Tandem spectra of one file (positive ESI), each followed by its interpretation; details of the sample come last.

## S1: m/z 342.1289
(116.041,5%);(116.070,100%) "C5H10NO2+";(117.072,11%);(118.074,5%);(120.078,10%);(124.086,8%) "C6H10N3+";(130.085,10%);(136.077,6%);(139.053,16%) "C11H7+";(170.081,5%) "C8H12NO3+ (loss of C6H8N2O4)"
(178.135,9%);(180.087,7%) "C6H14NO5+ (loss of C8H6N2O2)";(181.061,18%) "C8H9N2O3+ (loss of C6H11NO4)";(182.095,9%);(187.072,7%) "C7H11N2O4+ (loss of C7H9NO3)";(196.059,14%);(197.102,7%);(199.070,6%);(209.056,5%) "C9H9N2O4+ (loss of C5H11NO3)";(210.089,6%)
(213.084,7%);(219.105,5%);(227.065,16%) "C9H11N2O5+ (loss of C5H9NO2)";(227.102,10%) "C10H15N2O4+ (loss of C4H5NO3)";(228.066,10%) "C13H10NO3+ (loss of CH10N2O4)";(233.778,6%);(244.129,7%) "C10H18N3O4+ (loss of C4H2O3)";(262.119,5%) "C13H16N3O3+ (loss of CH4O4)";(279.151,5%);(297.152,5%)
(307.134,6%);(325.140,5%);(326.179,6%);(331.180,5%);(340.117,5%);(342.128,10%) "C14H20N3O7+ precursor"
Annotation: Tentative composition C14H20N3O7+. This scan alone may not settle the call. Retention 65 s.

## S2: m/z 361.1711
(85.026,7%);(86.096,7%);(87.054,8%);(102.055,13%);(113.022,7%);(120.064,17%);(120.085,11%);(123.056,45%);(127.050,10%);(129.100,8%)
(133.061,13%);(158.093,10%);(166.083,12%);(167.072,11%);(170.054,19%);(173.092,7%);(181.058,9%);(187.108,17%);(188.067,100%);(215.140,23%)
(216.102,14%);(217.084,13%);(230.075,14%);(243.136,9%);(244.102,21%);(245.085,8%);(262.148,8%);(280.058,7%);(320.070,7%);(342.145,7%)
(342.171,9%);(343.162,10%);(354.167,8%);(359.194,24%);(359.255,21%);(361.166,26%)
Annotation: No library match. No formula scored well. Losses from the precursor: C8H13NO5 to 158.093. Fragments with one fitting formula: 173.092 C7H13N2O3+, 127.050 C5H7N2O2+, 102.055 C4H8NO2+, 87.054 C3H7N2O+, 86.096 C5H12N+. Retention 66 s.

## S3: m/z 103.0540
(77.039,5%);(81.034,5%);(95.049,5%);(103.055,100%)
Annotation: Tentative composition C8H7+. Retention 72 s.

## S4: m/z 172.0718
(82.050,6%);(84.081,29%) "C5H10N+ (loss of CN2O3)";(84.958,14%);(86.096,10%);(95.048,5%);(114.103,7%);(117.838,7%);(118.929,5%);(125.985,5%);(127.088,6%)
(128.046,58%) "C4H6N3O2+ (loss of C2H4O)";(128.110,4%);(129.053,6%);(129.102,14%);(130.069,3%);(132.958,8%);(138.066,4%);(143.118,5%);(143.997,7%);(146.025,5%)
(147.112,4%);(149.957,3%);(155.063,6%);(155.974,5%);(157.096,6%);(162.007,9%);(169.047,6%);(172.072,100%) "C6H10N3O3+ precursor"
Annotation: [M+H]+ of C6H9N3O3; best candidate, uncertain: Metronidazole, Cc1ncc([N+](=O)[O-])n1CCO. Class: Azoles. Retention 72 s.
Ranked candidates for C6H9N3O3 [M+H]+: Metronidazole, Cc1ncc([N+](=O)[O-])n1CCO: 0.61 | 2-(2-methyl-4-nitroimidazol-1-yl)ethanol, Cc1nc([N+](=O)[O-])cn1CCO: 0.05 | none of these: 0.34

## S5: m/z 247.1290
(83.030,7%);(84.043,37%);(86.092,7%);(102.053,14%);(118.086,84%) "C5H12NO2+ (loss of C5H7NO3)";(119.089,17%);(120.081,9%) "C8H10N+ (loss of C2H9NO5)";(129.102,21%) "C6H13N2O+ (loss of C4H6O4)";(130.052,14%) "C8H6N2+•";(130.084,11%)
(132.102,19%) "C6H14NO2+ (loss of C4H5NO3)";(143.119,11%);(148.123,7%);(150.002,7%);(155.079,9%);(159.076,7%) "C6H11N2O3+ (loss of C4H8O2)";(166.086,15%) "C9H12NO2+ (loss of CH7NO3)";(171.112,13%);(173.126,7%);(175.111,9%)
(177.012,9%);(184.043,7%);(184.098,23%) "C9H14NO3+ (loss of CH5NO2)";(185.104,9%);(187.112,14%);(187.145,12%);(188.122,7%);(198.104,8%);(201.115,7%);(211.116,7%)
(212.090,25%);(228.127,9%);(229.123,14%);(230.102,24%) "C10H16NO5+ (loss of NH3)";(241.120,11%);(247.128,100%) "C10H19N2O5+ precursor"
Annotation: Likely formula C10H18N2O5 ([M+H]+, ion C10H19N2O5+). Class: Carboxylic acids and derivatives. Retention 74 s.
Ranked candidates for C10H18N2O5 [M+H]+: 2-amino-5-[[(1S)-1-carboxybutyl]amino]-5-oxopentanoic acid, CCCC(NC(=O)CCC(N)C(=O)O)C(=O)O: 0.29 | gamma-glutamylvaline, CC(C)C(NC(=O)CCC(N)C(=O)O)C(=O)O: 0.22 | 4-amino-5-[[(1S)-1-carboxybutyl]amino]-5-oxopentanoic acid, CCCC(NC(=O)C(N)CCC(=O)O)C(=O)O: 0.03 | none of these: 0.46

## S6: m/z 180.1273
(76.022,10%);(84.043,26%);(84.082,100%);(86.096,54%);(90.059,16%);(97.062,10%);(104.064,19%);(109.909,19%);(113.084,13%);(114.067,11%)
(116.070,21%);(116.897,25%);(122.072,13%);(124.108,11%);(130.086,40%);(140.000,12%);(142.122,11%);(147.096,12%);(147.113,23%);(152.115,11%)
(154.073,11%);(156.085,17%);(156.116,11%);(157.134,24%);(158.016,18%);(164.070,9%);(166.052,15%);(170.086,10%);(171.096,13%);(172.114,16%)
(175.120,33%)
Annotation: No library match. No formula scored well. Fragments with one fitting formula: 86.096 C5H12N+. Often a marker: 86.096 (leucine or isoleucine immonium); isomers are possible. Retention 77 s.

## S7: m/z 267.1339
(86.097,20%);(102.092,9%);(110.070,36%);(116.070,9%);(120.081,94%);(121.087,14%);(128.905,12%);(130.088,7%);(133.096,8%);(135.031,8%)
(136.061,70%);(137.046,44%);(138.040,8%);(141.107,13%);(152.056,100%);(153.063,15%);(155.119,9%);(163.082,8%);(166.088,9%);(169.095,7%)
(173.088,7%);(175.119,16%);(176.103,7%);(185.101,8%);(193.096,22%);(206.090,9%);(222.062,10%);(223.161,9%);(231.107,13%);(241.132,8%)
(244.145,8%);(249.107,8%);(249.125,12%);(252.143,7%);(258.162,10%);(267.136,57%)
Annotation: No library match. No formula scored well. Fragments with one fitting formula: 133.096 C5H13N2O2+, 120.081 C8H10N+, 116.070 C5H10NO2+, 86.097 C5H12N+. Often a marker: 120.081 (phenylalanine immonium), 86.097 (leucine or isoleucine immonium); isomers are possible. Retention 78 s.

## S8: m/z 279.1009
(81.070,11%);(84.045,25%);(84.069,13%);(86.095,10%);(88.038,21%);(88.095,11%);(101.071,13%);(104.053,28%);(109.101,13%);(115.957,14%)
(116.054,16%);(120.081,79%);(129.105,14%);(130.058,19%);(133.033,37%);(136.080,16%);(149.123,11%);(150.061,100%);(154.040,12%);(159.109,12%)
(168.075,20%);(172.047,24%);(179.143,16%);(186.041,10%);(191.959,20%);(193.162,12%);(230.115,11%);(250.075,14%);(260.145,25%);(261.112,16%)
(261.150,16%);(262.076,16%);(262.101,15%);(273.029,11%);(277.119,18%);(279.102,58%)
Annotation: Tentative composition C10H19N2O5S+. Retention 78 s.

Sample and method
Organism or sample type: Mus musculus
Instrument: maXis
Study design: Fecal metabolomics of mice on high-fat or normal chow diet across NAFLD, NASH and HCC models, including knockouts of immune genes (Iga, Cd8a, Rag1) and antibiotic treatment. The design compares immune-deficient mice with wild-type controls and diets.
Sample: method: reverse phase C18, ESI positive, maXis Impact HD; treatment: high-fat diet; antibiotics: ampicillin, vancomycin, neomycin, metronidazole; time: 11 months; strain: C57Bl/6; extract: ethanol-water (9:1); health: NASH, obesity, HCC, ABX; material: feces
Project: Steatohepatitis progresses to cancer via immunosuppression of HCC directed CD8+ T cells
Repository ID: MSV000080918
